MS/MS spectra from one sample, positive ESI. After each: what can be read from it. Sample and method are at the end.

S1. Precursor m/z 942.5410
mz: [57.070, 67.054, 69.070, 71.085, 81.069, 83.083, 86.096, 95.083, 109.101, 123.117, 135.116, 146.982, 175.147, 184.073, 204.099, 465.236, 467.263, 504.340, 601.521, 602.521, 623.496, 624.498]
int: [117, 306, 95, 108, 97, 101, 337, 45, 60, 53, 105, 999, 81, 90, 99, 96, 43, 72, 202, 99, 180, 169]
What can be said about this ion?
By mass alone: 123.117 C9H15+, 109.101 C8H13+, 86.096 C5H12N+, 81.069 C6H9+, 71.085 C5H11+, 69.070 C5H9+, 67.054 C5H7+, 57.070 C4H9+. No confident formula. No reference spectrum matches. Eluted at 25.3 min.

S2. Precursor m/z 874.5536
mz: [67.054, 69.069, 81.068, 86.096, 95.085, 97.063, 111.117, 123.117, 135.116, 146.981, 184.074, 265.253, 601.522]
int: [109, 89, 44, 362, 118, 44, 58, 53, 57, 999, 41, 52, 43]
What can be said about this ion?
By mass alone: 135.116 C10H15+, 123.117 C9H15+, 111.117 C8H15+, 86.096 C5H12N+, 69.069 C5H9+. No confident formula. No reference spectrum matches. Eluted at 25.4 min.

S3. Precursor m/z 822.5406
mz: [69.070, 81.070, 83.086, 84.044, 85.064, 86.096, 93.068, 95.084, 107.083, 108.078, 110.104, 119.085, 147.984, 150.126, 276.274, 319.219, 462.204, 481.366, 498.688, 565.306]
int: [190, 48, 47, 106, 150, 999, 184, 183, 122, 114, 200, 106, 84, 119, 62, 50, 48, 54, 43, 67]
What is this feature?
By mass alone: 86.096 C5H12N+, 69.070 C5H9+. No confident formula. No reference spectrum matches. Eluted at 25.2 min.

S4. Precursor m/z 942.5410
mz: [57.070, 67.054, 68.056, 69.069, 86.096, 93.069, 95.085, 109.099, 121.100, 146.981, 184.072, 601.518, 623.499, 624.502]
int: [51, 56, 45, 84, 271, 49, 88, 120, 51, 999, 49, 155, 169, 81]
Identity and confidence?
By mass alone: 86.096 C5H12N+, 69.069 C5H9+, 67.054 C5H7+, 57.070 C4H9+. No confident formula. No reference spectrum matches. Eluted at 25.2 min.

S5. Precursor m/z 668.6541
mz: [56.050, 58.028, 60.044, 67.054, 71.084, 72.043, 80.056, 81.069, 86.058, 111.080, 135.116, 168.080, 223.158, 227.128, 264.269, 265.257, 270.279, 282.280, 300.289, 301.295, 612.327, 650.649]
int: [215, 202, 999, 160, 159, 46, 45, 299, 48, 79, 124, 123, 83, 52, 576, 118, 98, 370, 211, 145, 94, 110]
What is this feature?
Fragment formulas: 282.280 C18H36NO+, 264.269 C18H34N+, 81.069 C6H9+, 60.044 C2H6NO+. C42H86NO4+; most likely C42H85NO4 as [M+H]+. No structure assigned. Likely class: Sphingolipids. Eluted at 25.2 min.

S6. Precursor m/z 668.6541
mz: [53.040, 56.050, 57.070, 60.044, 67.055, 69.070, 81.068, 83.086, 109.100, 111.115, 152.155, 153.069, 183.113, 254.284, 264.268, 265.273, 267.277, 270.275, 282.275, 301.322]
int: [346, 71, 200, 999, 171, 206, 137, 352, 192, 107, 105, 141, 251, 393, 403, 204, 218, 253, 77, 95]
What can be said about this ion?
Likely the lipid Cer 42:0;O3 (C42H85NO4, [M+H]+). A better scan would help confirm this. Eluted at 25.3 min.

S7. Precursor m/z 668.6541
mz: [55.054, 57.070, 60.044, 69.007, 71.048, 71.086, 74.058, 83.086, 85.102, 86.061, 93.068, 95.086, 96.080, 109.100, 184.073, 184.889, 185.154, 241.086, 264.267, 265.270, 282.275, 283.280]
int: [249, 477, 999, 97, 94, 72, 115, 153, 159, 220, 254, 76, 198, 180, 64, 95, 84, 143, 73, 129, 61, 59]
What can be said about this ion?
Tentatively the lipid Cer 42:0;O3 (C42H85NO4, [M+H]+). A better scan would help confirm this. Eluted at 25.2 min.

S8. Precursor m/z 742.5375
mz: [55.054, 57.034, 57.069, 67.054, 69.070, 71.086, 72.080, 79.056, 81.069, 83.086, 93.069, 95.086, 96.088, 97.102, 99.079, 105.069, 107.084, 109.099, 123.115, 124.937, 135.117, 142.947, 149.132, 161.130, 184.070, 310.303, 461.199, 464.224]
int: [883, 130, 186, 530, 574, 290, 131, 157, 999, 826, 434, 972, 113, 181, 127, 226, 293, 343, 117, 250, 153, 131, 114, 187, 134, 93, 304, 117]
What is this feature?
Likely the lipid PE 36:3 (C41H76NO8P, [M+H]+). A better scan would help confirm this. Eluted at 25.3 min.

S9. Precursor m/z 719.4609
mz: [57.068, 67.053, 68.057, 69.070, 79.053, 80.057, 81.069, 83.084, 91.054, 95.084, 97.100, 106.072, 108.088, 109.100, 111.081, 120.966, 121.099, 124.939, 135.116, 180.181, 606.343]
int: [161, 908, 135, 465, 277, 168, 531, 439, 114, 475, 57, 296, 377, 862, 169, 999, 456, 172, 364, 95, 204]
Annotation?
Tentative composition C36H68N2O10P+. Eluted at 25.4 min.

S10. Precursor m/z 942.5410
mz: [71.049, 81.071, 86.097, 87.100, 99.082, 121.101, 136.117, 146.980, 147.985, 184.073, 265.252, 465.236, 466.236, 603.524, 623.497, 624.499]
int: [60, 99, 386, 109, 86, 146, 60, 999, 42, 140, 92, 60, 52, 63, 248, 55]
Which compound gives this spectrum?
By mass alone: 121.101 C9H13+, 86.097 C5H12N+. No confident formula. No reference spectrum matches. Eluted at 25.4 min.

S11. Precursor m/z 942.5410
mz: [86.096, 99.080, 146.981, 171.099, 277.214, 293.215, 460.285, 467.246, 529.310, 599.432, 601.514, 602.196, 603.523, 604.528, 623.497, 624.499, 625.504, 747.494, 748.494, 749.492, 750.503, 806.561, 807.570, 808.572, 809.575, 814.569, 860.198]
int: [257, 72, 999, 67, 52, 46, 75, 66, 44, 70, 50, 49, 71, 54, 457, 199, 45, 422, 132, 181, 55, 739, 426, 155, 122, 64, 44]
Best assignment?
By mass alone: 99.080 C6H11O+, 86.096 C5H12N+. No confident formula. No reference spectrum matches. Eluted at 25.3 min.

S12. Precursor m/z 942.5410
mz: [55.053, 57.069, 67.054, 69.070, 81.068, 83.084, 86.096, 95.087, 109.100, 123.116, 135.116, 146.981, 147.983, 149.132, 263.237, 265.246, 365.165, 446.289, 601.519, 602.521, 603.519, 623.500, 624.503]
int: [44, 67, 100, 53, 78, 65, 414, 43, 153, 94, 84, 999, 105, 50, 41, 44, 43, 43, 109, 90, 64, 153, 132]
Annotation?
By mass alone: 86.096 C5H12N+, 69.070 C5H9+, 67.054 C5H7+, 57.069 C4H9+. No confident formula. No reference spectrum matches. Eluted at 25.3 min.

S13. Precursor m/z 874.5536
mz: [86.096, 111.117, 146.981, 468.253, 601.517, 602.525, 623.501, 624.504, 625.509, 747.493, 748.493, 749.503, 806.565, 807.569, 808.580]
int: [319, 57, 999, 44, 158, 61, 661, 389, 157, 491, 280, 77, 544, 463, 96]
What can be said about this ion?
By mass alone: 111.117 C8H15+, 86.096 C5H12N+. No confident formula. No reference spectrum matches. Eluted at 25.2 min.

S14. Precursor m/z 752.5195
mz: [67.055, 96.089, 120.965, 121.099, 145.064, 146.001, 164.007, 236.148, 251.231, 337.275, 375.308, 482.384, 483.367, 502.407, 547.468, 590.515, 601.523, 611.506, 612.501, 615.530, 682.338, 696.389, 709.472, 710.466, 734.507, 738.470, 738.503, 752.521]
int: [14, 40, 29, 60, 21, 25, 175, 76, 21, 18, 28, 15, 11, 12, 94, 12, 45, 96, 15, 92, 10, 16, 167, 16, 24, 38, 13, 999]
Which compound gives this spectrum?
Losses from the precursor: H2O to 734.507. C40H76NNaO8P+; most likely C40H76NO8P as [M+Na]+. No structure assigned. Eluted at 25.3 min.

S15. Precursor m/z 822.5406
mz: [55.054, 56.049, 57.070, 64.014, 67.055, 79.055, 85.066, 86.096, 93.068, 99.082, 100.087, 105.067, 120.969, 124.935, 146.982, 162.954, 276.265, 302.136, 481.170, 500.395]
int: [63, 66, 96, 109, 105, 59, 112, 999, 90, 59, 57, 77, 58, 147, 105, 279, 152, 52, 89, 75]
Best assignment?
By mass alone: 100.087 C4H10N3+, 86.096 C5H12N+, 79.055 C6H7+, 67.055 C5H7+, 56.049 C3H6N+, 55.054 C4H7+. No confident formula. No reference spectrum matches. Eluted at 25.2 min.

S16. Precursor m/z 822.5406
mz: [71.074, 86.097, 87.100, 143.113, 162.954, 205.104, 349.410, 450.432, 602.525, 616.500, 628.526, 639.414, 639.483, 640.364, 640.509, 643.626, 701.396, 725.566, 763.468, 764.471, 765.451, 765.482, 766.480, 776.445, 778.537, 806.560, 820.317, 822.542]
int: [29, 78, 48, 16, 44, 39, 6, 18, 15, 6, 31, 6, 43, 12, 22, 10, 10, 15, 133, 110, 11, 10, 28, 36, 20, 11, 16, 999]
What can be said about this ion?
Losses from the precursor: C3H9N to 763.468. By mass alone: 86.097 C5H12N+. No confident formula. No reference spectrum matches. Eluted at 25.4 min.

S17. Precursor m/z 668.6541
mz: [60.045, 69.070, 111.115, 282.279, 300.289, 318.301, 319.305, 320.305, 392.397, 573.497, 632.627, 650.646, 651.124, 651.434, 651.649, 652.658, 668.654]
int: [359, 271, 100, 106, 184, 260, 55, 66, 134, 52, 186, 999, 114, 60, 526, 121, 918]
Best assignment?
Likely the lipid Cer 42:0;O3 (C42H85NO4, [M+H]+). Eluted at 25.2 min.

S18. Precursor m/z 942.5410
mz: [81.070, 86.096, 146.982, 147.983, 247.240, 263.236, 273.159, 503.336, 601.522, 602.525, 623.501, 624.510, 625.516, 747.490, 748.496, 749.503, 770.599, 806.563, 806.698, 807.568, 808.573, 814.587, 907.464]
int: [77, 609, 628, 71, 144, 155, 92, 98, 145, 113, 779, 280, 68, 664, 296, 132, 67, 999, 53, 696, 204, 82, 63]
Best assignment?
By mass alone: 86.096 C5H12N+, 81.070 C6H9+. No confident formula. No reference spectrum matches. Eluted at 25.3 min.

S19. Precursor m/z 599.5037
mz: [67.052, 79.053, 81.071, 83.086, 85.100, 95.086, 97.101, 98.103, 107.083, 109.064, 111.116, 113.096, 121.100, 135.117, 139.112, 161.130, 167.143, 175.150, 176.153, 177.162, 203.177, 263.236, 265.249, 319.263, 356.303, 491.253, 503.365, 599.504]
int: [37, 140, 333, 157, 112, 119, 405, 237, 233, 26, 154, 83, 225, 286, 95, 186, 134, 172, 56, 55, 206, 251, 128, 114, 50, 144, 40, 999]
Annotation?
Main product ions: 135.117 C10H15+, 97.101 C7H13+, 81.071 C6H9+. The ion is C39H67O4+. Eluted at 25.4 min.

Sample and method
Sample origin: Tolypocladium inflatum
MS platform: 6545 Q-TOF LC/MS
Preparation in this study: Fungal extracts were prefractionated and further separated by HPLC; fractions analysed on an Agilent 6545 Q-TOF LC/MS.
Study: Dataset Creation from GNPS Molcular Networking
